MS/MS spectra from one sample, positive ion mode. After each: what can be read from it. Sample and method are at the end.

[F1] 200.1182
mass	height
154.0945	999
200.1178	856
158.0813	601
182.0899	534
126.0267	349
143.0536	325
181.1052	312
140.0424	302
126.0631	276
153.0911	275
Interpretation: No confident formula. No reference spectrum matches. Retention time: 9 s.

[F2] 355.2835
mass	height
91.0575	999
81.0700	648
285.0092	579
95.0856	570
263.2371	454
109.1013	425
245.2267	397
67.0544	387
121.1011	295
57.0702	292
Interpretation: Ion formula C21H39O4+; adduct and structure open. Likely class: Glycerolipids. Retention time: 10 s.
Peak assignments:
  57.0702 = C4H9+
  67.0544 = C5H7+
  81.0700 = C6H9+
  95.0856 = C7H11+
  109.1013 = C8H13+
  121.1011 = C9H13+
  245.2267 = C18H29+ loss of C3H10O4
  263.2371 = C18H31O+ loss of C3H8O3

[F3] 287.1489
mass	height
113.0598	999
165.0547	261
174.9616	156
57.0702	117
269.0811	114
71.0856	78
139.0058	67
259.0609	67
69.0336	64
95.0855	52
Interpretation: Tentatively C=C(C)C(=O)OCCOCCOCCOC(=O)C(=C)C (C14H22O6, [M+H]+). Retention time: 11 s.
Ranked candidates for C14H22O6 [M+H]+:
  C=C(C)C(=O)OCCOCCOCCOC(=O)C(=C)C 0.56
  not listed 0.44
Peak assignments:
  57.0702 = C4H9+
  69.0336 = C4H5O+
  71.0856 = C5H11+
  95.0855 = C7H11+ loss of C7H12O6
  113.0598 = C6H9O2+ loss of C8H14O4

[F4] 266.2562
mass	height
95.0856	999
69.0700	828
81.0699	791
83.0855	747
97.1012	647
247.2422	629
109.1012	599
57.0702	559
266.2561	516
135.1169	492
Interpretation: Fragments with one fitting formula: 57.0702 C4H9+. No confident formula. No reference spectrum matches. Retention time: 12 s.

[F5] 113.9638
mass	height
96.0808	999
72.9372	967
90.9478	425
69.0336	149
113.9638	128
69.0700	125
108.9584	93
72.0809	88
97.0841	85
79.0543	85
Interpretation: Reads as iron adduct ion (FeC2H4NO+). This scan alone may not settle the call. Retention time: 13 s.

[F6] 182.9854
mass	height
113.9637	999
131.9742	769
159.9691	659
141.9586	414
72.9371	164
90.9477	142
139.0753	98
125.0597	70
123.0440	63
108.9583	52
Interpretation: Reads as inorganic or metal-containing ion. Retention time: 13 s.

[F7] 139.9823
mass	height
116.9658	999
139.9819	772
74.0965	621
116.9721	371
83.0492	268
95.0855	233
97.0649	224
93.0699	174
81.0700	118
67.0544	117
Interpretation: Reads as inorganic or metal-containing ion. This scan alone may not settle the call. Retention time: 14 s.

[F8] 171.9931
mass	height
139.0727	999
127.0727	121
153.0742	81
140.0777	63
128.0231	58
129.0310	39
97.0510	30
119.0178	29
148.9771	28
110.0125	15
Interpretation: Reads as inorganic or metal-containing ion. This scan alone may not settle the call. Retention time: 15 s.

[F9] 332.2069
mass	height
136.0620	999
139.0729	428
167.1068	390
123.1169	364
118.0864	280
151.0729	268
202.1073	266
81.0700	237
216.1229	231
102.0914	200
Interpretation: Ion formula probably C16H30NO6+. This scan alone may not settle the call. Retention time: 15 s.
Peak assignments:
  81.0700 = C6H9+
  123.1169 = C9H15+
  167.1068 = C10H15O2+ loss of C6H15NO4
  202.1073 = C9H16NO4+ loss of C7H14O2
  216.1229 = C10H18NO4+ loss of C6H12O2

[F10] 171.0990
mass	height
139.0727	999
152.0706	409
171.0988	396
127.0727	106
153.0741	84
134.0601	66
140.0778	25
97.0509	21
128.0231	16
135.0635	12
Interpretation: Likely 2-N-(methoxymethyl)-1,3,5-triazine-2,4,6-triamine, COCNc1nc(N)nc(N)n1 (C5H10N6O, [M+H]+). Likely class: Triazines. Retention time: 16 s.
Ranked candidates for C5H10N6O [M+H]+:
  2-N-(methoxymethyl)-1,3,5-triazine-2,4,6-triamine, COCNc1nc(N)nc(N)n1 0.73
  not listed 0.27

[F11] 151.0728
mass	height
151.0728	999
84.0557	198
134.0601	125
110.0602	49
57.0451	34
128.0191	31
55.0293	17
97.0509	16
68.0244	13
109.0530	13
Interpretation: Fragments with one fitting formula: 110.0602 C6H8NO+, 97.0509 C3H5N4+, 84.0557 C3H6N3+, 68.0244 C2H2N3+, 57.0451 C2H5N2+. No confident formula. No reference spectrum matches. Retention time: 16 s.

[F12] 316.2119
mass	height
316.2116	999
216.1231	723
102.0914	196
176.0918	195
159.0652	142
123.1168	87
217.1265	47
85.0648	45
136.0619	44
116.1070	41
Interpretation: Tentatively COC(=O)CCC(=O)OCCN1C(C)(C)CC(O)CC1(C)C (C16H29NO5, [M+H]+). Retention time: 16 s.
Ranked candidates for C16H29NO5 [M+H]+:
  COC(=O)CCC(=O)OCCN1C(C)(C)CC(O)CC1(C)C 0.65
  C=C(CC(=O)OC)OOCCN1C(C)(C)CC(O)CC1(C)C 0.06
  COC(=O)CCC(=O)OCCN1C(C)(C)CCC(O)C1(C)C 0.03
  not listed 0.26
Peak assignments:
  85.0648 = C5H9O+
  102.0914 = C5H12NO+
  116.1070 = C6H14NO+
  123.1168 = C9H15+ loss of C7H15NO5
  159.0652 = C7H11O4+ loss of C9H19NO
  176.0918 = C7H14NO4+ loss of C9H16O
  216.1231 = C10H18NO4+ loss of C6H12O
  316.2116 = C16H30NO5+ precursor

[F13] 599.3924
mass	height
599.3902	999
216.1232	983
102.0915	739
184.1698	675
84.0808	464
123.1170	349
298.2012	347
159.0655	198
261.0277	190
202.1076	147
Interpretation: Ion formula probably C31H55N2O9+. Retention time: 18 s.
Peak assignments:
  84.0808 = C5H10N+
  102.0915 = C5H12NO+
  123.1170 = C9H15+
  159.0655 = C7H11O4+
  184.1698 = C11H22NO+
  202.1076 = C9H16NO4+
  216.1232 = C10H18NO4+
  261.0277 = C12H7NO6+•
  298.2012 = C16H28NO4+
  599.3902 = C31H55N2O9+ precursor

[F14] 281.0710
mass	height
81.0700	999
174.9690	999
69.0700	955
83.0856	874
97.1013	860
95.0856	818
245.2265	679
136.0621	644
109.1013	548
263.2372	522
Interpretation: Fragments with one fitting formula: 109.1013 C8H13+, 97.1013 C7H13+, 95.0856 C7H11+, 81.0700 C6H9+, 69.0700 C5H9+. No confident formula. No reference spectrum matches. Retention time: 18 s.

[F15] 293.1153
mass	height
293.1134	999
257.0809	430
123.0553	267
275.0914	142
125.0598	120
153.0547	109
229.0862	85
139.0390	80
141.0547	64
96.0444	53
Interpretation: Reads as calcium adduct ion (CaC10H23NO6+). Retention time: 18 s.

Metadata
MS platform: Q Exactive
Run details: material: fungal culture extract; time: 3 weeks; method: C18 reverse phase, positive ESI, Q Exactive; extract: ethyl acetate; run type: medium control
Title: Chemical and Genetic Fungal Diversity
